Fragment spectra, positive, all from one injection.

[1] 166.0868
95.0526 4
103.0551 5 C8H7+
119.0476 6
120.0813 100 C8H10N+
121.0841 11
123.0428 15
130.1228 3
131.0503 5 C9H7O+
149.0619 6
166.0870 43 precursor
Annotation: Tentatively Phenylalanine, NC(Cc1ccccc1)C(=O)O (C9H11NO2, [M+H]+). A better scan would help confirm this. (p = 0.60). It comes off at 0.4 min.
Possible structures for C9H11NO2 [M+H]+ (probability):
  Phenylalanine, NC(Cc1ccccc1)C(=O)O (0.60)
  other (0.40)

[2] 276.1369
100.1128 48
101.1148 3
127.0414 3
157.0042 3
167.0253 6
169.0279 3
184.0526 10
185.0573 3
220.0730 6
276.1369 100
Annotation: Precursor loses C4H8 to 220.0730. Fragments with one fitting formula: 100.1128 C6H14N+. Candidate ion formulas, none certain: C12H23NO4P+ (39% of fragment height). It comes off at 1.4 min.

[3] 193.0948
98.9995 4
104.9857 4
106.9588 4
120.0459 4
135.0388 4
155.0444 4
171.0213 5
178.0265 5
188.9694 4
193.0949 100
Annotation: Tentative composition C8H14N2NaO2+. A better scan would help confirm this. It comes off at 1.5 min.

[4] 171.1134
115.0553 11
115.8713 4
119.0001 4
126.0912 100 C7H12NO+
127.0921 7
142.0650 14
144.0578 5
154.0865 54 C8H12NO2+
155.0900 5
171.1130 13 precursor
Annotation: [M+H]+ of C8H14N2O2, probably Levetiracetam, CCC(C(N)=O)N1CCCC1=O. A better scan would help confirm this. (p = 0.88). It comes off at 1.5 min.
Possible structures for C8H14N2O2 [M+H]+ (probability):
  Levetiracetam, CCC(C(N)=O)N1CCCC1=O (0.88)
  other (0.12)

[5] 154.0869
112.9809 4
113.9639 9
118.0522 6
126.0919 100 C7H12NO+
127.0949 6
131.0329 5
131.9547 8
131.9683 7
143.0408 14
154.0898 8
Annotation: Likely formula C8H11NO2 ([M+H]+, ion C8H12NO2+). A better scan would help confirm this. (p = 0.82). It comes off at 1.6 min.

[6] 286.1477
131.0505 15
148.0766 7 C9H10NO+
179.0406 5
194.0638 61
197.0502 51 C9H11NO2S+•
199.0519 5
212.0754 68 C10H14NO2S+
213.0723 8
230.0861 29 C10H16NO3S+
286.1477 100 precursor
Annotation: Likely formula C14H23NO3S ([M+H]+, ion C14H24NO3S+). (p = 0.81). It comes off at 1.6 min.

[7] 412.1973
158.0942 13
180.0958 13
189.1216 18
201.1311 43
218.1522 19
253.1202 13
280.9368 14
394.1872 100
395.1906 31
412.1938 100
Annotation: Precursor loses H2O to 394.1872. It comes off at 1.6 min.

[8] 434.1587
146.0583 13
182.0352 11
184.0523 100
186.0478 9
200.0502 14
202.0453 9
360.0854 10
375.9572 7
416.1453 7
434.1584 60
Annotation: Candidate ion formulas, none certain: C20H24N3O8+ (88% of fragment height). It comes off at 1.6 min.

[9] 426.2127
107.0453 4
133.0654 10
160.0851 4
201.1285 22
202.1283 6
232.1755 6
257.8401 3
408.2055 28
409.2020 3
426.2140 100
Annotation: Tentative composition C21H32NO8+. It comes off at 1.7 min.

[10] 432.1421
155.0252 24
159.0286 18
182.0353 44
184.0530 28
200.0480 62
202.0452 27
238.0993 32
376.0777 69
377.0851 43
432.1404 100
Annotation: Precursor loses C4H8 to 376.0777. It comes off at 1.9 min.

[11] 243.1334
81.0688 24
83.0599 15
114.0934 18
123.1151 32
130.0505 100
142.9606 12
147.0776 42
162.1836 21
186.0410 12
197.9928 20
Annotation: Composition C11H19N2O4+; not identified further. A better scan would help confirm this. It comes off at 1.9 min.

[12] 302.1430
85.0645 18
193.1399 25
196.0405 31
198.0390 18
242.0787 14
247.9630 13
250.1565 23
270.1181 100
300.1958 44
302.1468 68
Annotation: Unassigned. It comes off at 1.9 min.

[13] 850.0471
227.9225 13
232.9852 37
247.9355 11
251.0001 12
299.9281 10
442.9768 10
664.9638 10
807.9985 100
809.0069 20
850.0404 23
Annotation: Precursor loses C3H6 to 807.9985. It comes off at 2.0 min.

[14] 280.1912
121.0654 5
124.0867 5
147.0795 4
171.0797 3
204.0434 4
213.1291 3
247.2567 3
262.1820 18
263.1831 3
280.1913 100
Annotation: Composition C16H26NO3+; not identified further. It comes off at 2.0 min.

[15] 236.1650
92.9883 6
106.9929 9
107.0495 24 C7H7O+
133.0630 35
145.0640 15
201.1274 92 C14H17O+
202.1333 14
218.1533 100 C14H20NO+
219.1553 9
236.1647 41 precursor
Annotation: [M+H]+ of C14H21NO2, probably 4-[2-amino-1-(1-hydroxycyclohexyl)ethyl]phenol, NCC(c1ccc(O)cc1)C1(O)CCCCC1. A better scan would help confirm this. (p = 0.76). It comes off at 2.0 min.
Possible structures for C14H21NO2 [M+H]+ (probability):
  4-[2-amino-1-(1-hydroxycyclohexyl)ethyl]phenol, NCC(c1ccc(O)cc1)C1(O)CCCCC1 (0.76)
  N,O-Didesmethyltramadol, CNCC1CCCCC1(O)c1cccc(O)c1 (0.04)
  other (0.20)

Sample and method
Source: Homo sapiens
Mass spectrometer: maXis 4G
Preparation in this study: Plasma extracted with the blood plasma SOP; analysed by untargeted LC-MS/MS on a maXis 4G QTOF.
Clinical group: healthy
Material: blood plasma
Project: Nobel twin study blood plasma
